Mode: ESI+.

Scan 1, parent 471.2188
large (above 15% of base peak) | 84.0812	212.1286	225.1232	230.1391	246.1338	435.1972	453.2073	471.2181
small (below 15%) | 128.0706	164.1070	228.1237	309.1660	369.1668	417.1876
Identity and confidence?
[M+H]+ of C18H34N2O12; a weak lead is O=C(O)C(CCCCNCC(=O)C(O)C(O)C(O)CO)NCC(=O)C(O)C(O)C(O)CO or something close to it. Estimated probability 0.51. Elutes at 12.1 min. Collision energy 30.
Peaks: 471.2181 C18H35N2O12+ precursor | 453.2073 C18H33N2O11+ (H2O lost) | 435.1972 C18H31N2O10+ (2 H2O lost) | 417.1876 C18H29N2O9+ (3 H2O lost) | 369.1668 C17H25N2O7+ | 309.1660 C12H25N2O7+ | 246.1338 C11H20NO5+ | 230.1391 C11H20NO4+ | 228.1237 C11H18NO4+ | 225.1232 C11H17N2O3+ | 212.1286 C11H18NO3+ | 164.1070 C10H14NO+ | 128.0706 C6H10NO2+ | 84.0812 C5H10N+
Ranked candidates for C18H34N2O12 [M+H]+: O=C(O)C(CCCCNCC(=O)C(O)C(O)C(O)CO)NCC(=O)C(O)C(O)C(O)CO 19% | NC(CCCCNCC1(O)OCC(O)C(OC2OC(CO)C(O)C(O)C2O)C1O)C(=O)O 12% | NC(CCCCNCC(=O)C(O)C(OC1OC(CO)C(O)C(O)C1O)C(O)CO)C(=O)O 8% | not listed 61%

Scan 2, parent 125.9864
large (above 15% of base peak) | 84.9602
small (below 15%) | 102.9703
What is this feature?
Reads as calcium adduct ion (CaC3H4NO2+). Estimated probability 0.65. Elutes at 12.2 min. Collision energy 30.

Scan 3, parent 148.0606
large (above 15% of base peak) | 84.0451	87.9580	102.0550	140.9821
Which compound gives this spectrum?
[M+H]+ of C5H9NO4; a weak lead is glutamic acid, NC(CCC(=O)O)C(=O)O or something close to it. Class: Carboxylic acids and derivatives. Estimated probability 0.51. Elutes at 12.0 min. Collision energy 30.
Peaks: 102.0550 C4H8NO2+ (CH2O2 lost) | 84.0451 C4H6NO+ (CH2O2 + H2O lost)
Ranked candidates for C5H9NO4 [M+H]+: glutamic acid, NC(CCC(=O)O)C(=O)O 24% | threo-beta-Methylaspartic acid, CC(C(=O)O)C(N)C(=O)O 8% | 4-Hydroxyglutamate semialdehyde, NC(CC(O)C=O)C(=O)O 3% | not listed 65%

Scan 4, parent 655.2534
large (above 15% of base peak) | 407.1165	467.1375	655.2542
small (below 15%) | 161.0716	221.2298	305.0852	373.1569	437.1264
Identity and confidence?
Ion C24H44N2NaO17+, likely [M+Na]+ of C24H44N2O17; structure open. Another ion of the same compound would help confirm this. Estimated probability 0.87. Elutes at 12.1 min. Collision energy 30.
Peaks: 655.2542 C24H44N2NaO17+ precursor | 467.1375 C16H28NaO14+ | 407.1165 C14H24NaO12+ | 305.0852 C10H18NaO9+ | 161.0716 C9H9N2O+

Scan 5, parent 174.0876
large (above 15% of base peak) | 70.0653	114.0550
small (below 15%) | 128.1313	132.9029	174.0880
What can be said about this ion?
Ion C6H12N3O3+, likely [M+H]+ of C6H11N3O3; structure open. A better scan would help confirm this. Estimated probability 0.83. Elutes at 12.2 min. Collision energy 30.
Peaks: 174.0880 C6H12N3O3+ precursor | 114.0550 C5H8NO2+ (CH4N2O lost) | 70.0653 C4H8N+
Ranked candidates for C6H11N3O3 [M+H]+: 2-oxoarginine, N=C(N)NCCCC(=O)C(=O)O 20% | not listed 80%

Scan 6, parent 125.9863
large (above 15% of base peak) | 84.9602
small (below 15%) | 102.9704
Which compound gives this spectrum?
Reads as calcium adduct ion (CaC3H4NO2+). Estimated probability 0.65. Elutes at 12.0 min. Collision energy 30.

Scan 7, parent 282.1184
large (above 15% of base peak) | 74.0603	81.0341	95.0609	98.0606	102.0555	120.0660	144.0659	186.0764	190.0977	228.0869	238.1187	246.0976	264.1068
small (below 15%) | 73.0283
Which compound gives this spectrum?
Ion C10H20NO8+, likely [M+H]+ of C10H19NO8; structure open. Estimated probability 0.98. Elutes at 12.1 min. Collision energy 30.
Peaks: 246.0976 C10H16NO6+ (2 H2O lost) | 228.0869 C10H14NO5+ (3 H2O lost) | 186.0764 C8H12NO4+ (C2H8O4 lost) | 144.0659 C6H10NO3+ | 120.0660 C4H10NO3+ | 102.0555 C4H8NO2+ | 98.0606 C5H8NO+ | 81.0341 C5H5O+ | 74.0603 C3H8NO+ | 73.0283 C3H5O2+
Ranked candidates for C10H19NO8 [M+H]+: CC(O)C(NCC1(O)OCC(O)C(O)C1O)C(=O)O 13% | CC(O)C(NC(C=O)C(O)C(O)C(O)CO)C(=O)O (in silico) 9% | CC(O)C(N)C(=O)OC(C=O)C(O)C(O)C(O)CO 7% | CC(OCC1OC(O)C(O)C(O)C1O)C(N)C(=O)O 5% | not listed 66%

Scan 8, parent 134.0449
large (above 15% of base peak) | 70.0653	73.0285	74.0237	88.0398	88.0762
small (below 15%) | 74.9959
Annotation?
[M+H]+ of C4H7NO4; best candidate, uncertain: Aspartic acid, NC(CC(=O)O)C(=O)O. Estimated probability 0.63. The spectrum may be mixed. Elutes at 12.1 min. Collision energy 30.
Peaks: 88.0398 C3H6NO2+ (CH2O2 lost) | 74.0237 C2H4NO2+ (C2H4O2 lost) | 73.0285 C3H5O2+ (CH3NO2 lost)
Ranked candidates for C4H7NO4 [M+H]+: Aspartic acid, NC(CC(=O)O)C(=O)O 63% | not listed 37%

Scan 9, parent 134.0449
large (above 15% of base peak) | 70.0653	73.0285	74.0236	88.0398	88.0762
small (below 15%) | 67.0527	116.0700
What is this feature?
[M+H]+ of C4H7NO4; best candidate, uncertain: Aspartic acid, NC(CC(=O)O)C(=O)O. Estimated probability 0.63. The spectrum may be mixed. Elutes at 12.2 min. Collision energy 30.
Peaks: 88.0398 C3H6NO2+ (CH2O2 lost) | 74.0236 C2H4NO2+ (C2H4O2 lost) | 73.0285 C3H5O2+ (CH3NO2 lost)
Ranked candidates for C4H7NO4 [M+H]+: Aspartic acid, NC(CC(=O)O)C(=O)O 63% | not listed 37%

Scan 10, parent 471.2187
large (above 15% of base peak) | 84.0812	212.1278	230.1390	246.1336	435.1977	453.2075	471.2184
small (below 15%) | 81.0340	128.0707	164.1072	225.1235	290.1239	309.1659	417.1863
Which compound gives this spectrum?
[M+H]+ of C18H34N2O12; a weak lead is O=C(O)C(CCCCNCC(=O)C(O)C(O)C(O)CO)NCC(=O)C(O)C(O)C(O)CO or something close to it. Estimated probability 0.51. Elutes at 12.2 min. Collision energy 30.
Peaks: 471.2184 C18H35N2O12+ precursor | 453.2075 C18H33N2O11+ (H2O lost) | 435.1977 C18H31N2O10+ (2 H2O lost) | 417.1863 C18H29N2O9+ (3 H2O lost) | 309.1659 C12H25N2O7+ | 290.1239 C12H20NO7+ | 246.1336 C11H20NO5+ | 230.1390 C11H20NO4+ | 225.1235 C11H17N2O3+ | 212.1278 C11H18NO3+ | 164.1072 C10H14NO+ | 128.0707 C6H10NO2+ | 84.0812 C5H10N+ | 81.0340 C5H5O+
Ranked candidates for C18H34N2O12 [M+H]+: O=C(O)C(CCCCNCC(=O)C(O)C(O)C(O)CO)NCC(=O)C(O)C(O)C(O)CO 19% | NC(CCCCNCC1(O)OCC(O)C(OC2OC(CO)C(O)C(O)C2O)C1O)C(=O)O 12% | NC(CCCCNCC(=O)C(O)C(OC1OC(CO)C(O)C(O)C1O)C(O)CO)C(=O)O 8% | not listed 61%

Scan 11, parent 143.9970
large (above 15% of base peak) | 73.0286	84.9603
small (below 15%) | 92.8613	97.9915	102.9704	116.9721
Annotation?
Likely inorganic or metal-containing ion. Estimated probability 0.65. Elutes at 12.1 min. Collision energy 30.

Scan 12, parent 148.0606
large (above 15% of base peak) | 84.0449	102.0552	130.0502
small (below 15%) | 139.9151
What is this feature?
Likely glutamic acid, NC(CCC(=O)O)C(=O)O or a close isomer (C5H9NO4, [M+H]+). Estimated probability 0.74. Elutes at 12.1 min. Collision energy 30.
Peaks: 130.0502 C5H8NO3+ (H2O lost) | 102.0552 C4H8NO2+ (CH2O2 lost) | 84.0449 C4H6NO+ (CH2O2 + H2O lost)
Ranked candidates for C5H9NO4 [M+H]+: glutamic acid, NC(CCC(=O)O)C(=O)O 36% | not listed 64%

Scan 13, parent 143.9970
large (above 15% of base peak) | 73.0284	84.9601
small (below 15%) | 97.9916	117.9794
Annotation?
Likely inorganic or metal-containing ion. Estimated probability 0.65. Elutes at 12.0 min. Collision energy 30.

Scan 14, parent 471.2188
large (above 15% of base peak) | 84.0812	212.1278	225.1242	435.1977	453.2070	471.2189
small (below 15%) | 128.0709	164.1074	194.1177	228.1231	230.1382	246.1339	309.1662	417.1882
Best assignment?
[M+H]+ of C18H34N2O12; a weak lead is O=C(O)C(CCCCNCC(=O)C(O)C(O)C(O)CO)NCC(=O)C(O)C(O)C(O)CO or something close to it. Estimated probability 0.51. Elutes at 12.0 min. Collision energy 30.
Peaks: 471.2189 C18H35N2O12+ precursor | 453.2070 C18H33N2O11+ (H2O lost) | 435.1977 C18H31N2O10+ (2 H2O lost) | 417.1882 C18H29N2O9+ (3 H2O lost) | 309.1662 C12H25N2O7+ | 246.1339 C11H20NO5+ | 230.1382 C11H20NO4+ | 228.1231 C11H18NO4+ | 225.1242 C11H17N2O3+ | 212.1278 C11H18NO3+ | 194.1177 C11H16NO2+ | 164.1074 C10H14NO+ | 128.0709 C6H10NO2+ | 84.0812 C5H10N+
Ranked candidates for C18H34N2O12 [M+H]+: O=C(O)C(CCCCNCC(=O)C(O)C(O)C(O)CO)NCC(=O)C(O)C(O)C(O)CO 19% | NC(CCCCNCC1(O)OCC(O)C(OC2OC(CO)C(O)C(O)C2O)C1O)C(=O)O 12% | NC(CCCCNCC(=O)C(O)C(OC1OC(CO)C(O)C(O)C1O)C(O)CO)C(=O)O 8% | not listed 61%

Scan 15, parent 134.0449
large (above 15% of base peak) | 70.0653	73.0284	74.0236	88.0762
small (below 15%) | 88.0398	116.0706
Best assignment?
[M+H]+ of C4H7NO4; best candidate, uncertain: Aspartic acid, NC(CC(=O)O)C(=O)O. Class: Carboxylic acids and derivatives. Estimated probability 0.63. The spectrum may be mixed. Elutes at 12.0 min. Collision energy 30.
Peaks: 88.0398 C3H6NO2+ (CH2O2 lost) | 74.0236 C2H4NO2+ (C2H4O2 lost) | 73.0284 C3H5O2+ (CH3NO2 lost)
Ranked candidates for C4H7NO4 [M+H]+: Aspartic acid, NC(CC(=O)O)C(=O)O 63% | not listed 37%

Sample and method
Acquired on: Thermo Q Exactive HF hybrid Orbitrap
Run type: pooled QC
Run details: material: Feces; chromatography: HILIC; XBridge BEH Amide (100 x 2.1mm,2.5um)
Data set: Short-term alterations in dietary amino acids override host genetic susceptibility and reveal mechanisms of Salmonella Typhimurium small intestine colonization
